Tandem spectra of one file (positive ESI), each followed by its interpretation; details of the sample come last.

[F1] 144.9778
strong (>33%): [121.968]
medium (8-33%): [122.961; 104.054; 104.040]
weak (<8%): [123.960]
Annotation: Reads as inorganic or metal-containing ion. Elutes at 9.8 min.

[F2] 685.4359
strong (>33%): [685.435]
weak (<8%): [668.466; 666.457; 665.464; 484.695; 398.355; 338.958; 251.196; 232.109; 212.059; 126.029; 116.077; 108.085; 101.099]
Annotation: Ion formula C42H63NaO4P+; adduct and structure open. Another ion of the same compound would help confirm this. Elutes at 9.8 min.

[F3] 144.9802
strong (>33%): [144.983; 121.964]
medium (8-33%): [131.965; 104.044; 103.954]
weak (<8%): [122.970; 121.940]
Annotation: Reads as inorganic or metal-containing ion. Elutes at 9.1 min.

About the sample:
Instrument: maXis
Study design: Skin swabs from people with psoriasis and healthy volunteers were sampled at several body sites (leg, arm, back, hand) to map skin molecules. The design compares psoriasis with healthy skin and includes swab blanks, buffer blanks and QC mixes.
Run type: blank
Study: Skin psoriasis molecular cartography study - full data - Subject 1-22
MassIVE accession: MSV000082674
